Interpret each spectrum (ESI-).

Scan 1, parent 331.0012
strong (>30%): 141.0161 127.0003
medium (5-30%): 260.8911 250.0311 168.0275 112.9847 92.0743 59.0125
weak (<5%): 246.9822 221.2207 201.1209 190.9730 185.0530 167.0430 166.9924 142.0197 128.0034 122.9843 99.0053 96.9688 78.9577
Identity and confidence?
Candidate ion formulas, none certain: C14H7ClF3O4- 0.17. RT 1.2 min. Collision energy 24.

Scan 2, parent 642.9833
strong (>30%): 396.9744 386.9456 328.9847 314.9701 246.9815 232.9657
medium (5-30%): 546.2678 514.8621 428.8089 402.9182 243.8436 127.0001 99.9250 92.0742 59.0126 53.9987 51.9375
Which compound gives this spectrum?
Likely inorganic or metal-containing ion. Estimated probability 0.65. RT 1.2 min. Collision energy 24.

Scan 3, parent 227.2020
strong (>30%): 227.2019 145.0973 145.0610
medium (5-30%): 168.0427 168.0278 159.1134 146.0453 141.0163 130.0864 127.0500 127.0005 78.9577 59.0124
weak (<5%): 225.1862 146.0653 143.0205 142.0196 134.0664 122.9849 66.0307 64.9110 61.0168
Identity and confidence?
The ion is C14H27O2-. This scan alone may not settle the call. Much of the strong signal is not assigned to this ion. RT 1.2 min. Collision energy 24.

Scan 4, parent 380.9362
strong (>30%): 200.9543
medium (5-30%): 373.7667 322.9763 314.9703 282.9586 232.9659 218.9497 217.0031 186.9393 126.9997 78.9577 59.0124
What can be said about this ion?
Likely inorganic or metal-containing ion. Estimated probability 0.80. RT 1.3 min. Collision energy 24.

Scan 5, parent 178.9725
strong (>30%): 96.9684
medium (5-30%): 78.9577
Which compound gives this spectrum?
Likely salt cluster ion: C2H5O6PNa-. Estimated probability 0.96. RT 1.3 min. Collision energy 24.

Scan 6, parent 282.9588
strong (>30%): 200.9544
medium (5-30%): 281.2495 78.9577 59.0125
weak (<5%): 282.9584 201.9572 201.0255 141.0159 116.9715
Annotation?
Likely inorganic or metal-containing ion. Estimated probability 0.80. RT 1.3 min. Collision energy 24.

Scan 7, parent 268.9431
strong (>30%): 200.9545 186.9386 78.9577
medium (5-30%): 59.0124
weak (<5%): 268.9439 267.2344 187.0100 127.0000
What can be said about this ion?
Likely inorganic or metal-containing ion. Estimated probability 0.80. RT 1.3 min. Collision energy 24.

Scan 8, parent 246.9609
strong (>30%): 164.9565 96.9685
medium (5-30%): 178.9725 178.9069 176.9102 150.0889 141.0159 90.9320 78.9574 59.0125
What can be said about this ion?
Likely inorganic or metal-containing ion. Estimated probability 0.80. RT 1.3 min. Collision energy 24.

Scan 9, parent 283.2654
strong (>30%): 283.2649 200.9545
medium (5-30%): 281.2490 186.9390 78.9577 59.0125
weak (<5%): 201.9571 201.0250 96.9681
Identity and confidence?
Likely formula C18H36O2 ([M-H]-, ion C18H35O2-). Much of the strong signal is not assigned to this ion. The spectrum may be mixed. RT 1.3 min. Collision energy 24.

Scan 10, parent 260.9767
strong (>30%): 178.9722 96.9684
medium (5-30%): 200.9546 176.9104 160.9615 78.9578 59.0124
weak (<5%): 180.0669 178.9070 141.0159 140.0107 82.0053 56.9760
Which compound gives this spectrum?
Likely inorganic or metal-containing ion. Estimated probability 0.80. RT 1.3 min. Collision energy 24.

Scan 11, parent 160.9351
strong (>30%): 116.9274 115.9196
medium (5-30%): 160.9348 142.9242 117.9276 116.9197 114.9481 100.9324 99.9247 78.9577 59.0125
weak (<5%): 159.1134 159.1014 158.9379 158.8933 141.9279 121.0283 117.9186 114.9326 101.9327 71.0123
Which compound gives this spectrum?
Likely inorganic or metal-containing ion. Estimated probability 0.80. RT 1.3 min. Collision energy 24.

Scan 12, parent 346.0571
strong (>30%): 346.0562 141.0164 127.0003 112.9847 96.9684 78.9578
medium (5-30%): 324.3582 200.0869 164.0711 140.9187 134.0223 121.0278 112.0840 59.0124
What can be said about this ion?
The ion is C10H13N5O7P-. RT 1.3 min. Collision energy 24.

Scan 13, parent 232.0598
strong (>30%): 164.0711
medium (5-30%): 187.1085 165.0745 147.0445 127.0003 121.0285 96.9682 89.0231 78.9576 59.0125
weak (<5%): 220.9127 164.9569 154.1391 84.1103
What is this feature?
[M-H+HCOONa]- of C9H11NO2, probably Phenylalanine, NC(Cc1ccccc1)C(=O)O. This ion alone may not settle the call. Estimated probability 0.79. RT 1.3 min. Collision energy 24.
Assigned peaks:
164.0711: C9H10NO2-
147.0445: C9H7O2-

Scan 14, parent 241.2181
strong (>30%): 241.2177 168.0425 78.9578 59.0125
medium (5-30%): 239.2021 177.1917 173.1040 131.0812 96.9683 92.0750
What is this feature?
Likely formula C15H30O2 ([M-H]-, ion C15H29O2-). RT 1.4 min. Collision energy 24.

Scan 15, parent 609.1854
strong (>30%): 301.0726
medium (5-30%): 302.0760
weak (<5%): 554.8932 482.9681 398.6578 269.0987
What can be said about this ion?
Tentatively Hesperidin, COc1ccc(C2CC(=O)c3c(O)cc(OC4OC(COC5OC(C)C(O)C(O)C5O)C(O)C(O)C4O)cc3O2)cc1O or a related isomer (C28H34O15, [M-H]-). Estimated probability 0.56. RT 1.4 min. Collision energy 24.
Assigned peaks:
301.0726: C16H13O6-
Possible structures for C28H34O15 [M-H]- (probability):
Hesperidin, COc1ccc(C2CC(=O)c3c(O)cc(OC4OC(COC5OC(C)C(O)C(O)C5O)C(O)C(O)C4O)cc3O2)cc1O 56%
Neohesperidin, COc1ccc(C2CC(=O)c3c(O)cc(OC4OC(CO)C(O)C(O)C4OC4OC(C)C(O)C(O)C4O)cc3O2)cc1O 6%
none of these 38%

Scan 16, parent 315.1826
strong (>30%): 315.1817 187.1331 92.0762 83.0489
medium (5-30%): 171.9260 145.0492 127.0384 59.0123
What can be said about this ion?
Best ion formula, uncertain: C16H27O6-. RT 1.4 min. Collision energy 24.

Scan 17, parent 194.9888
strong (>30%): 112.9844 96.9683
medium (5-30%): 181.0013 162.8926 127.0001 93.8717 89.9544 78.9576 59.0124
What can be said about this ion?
Likely inorganic or metal-containing ion. Estimated probability 0.80. The spectrum may be mixed. RT 1.4 min. Collision energy 24.

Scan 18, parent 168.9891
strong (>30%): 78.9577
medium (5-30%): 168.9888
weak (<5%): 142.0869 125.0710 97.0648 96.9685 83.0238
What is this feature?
Likely inorganic or metal-containing ion. Estimated probability 0.65. RT 1.4 min. Collision energy 24.

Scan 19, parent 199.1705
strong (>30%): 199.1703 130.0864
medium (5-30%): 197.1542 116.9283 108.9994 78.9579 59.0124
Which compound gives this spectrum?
Best ion formula, uncertain: C12H23O2-. This scan alone may not settle the call. The spectrum may be mixed. RT 1.4 min. Collision energy 24.

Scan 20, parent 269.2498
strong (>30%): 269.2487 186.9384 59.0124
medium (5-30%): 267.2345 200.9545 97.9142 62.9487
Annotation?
Best ion formula, uncertain: C17H33O2-. The spectrum may be mixed. RT 1.4 min. Collision energy 24.

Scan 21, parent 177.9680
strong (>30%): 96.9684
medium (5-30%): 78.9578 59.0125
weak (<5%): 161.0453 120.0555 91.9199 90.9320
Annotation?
Likely inorganic or metal-containing ion. Estimated probability 0.80. The spectrum may be mixed. RT 1.4 min. Collision energy 24.

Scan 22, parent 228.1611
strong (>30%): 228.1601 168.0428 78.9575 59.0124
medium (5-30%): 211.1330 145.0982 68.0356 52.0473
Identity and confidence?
Best ion formula, uncertain: C12H22NO3-. This scan alone may not settle the call. The spectrum may be mixed. RT 1.4 min. Collision energy 24.

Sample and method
Organism or sample type: Homo sapiens
Instrument: Thermo Q Exactive Orbitrap
Sample: strain: THP1; material: cultured cells; genotype: IFITM3 overexpression; group: THP1 Oe-IFITM3; chromatography: Reversed phase; ACQUITY UPLC HSS T3 (150 x 2.1mm,1.8um)
Project: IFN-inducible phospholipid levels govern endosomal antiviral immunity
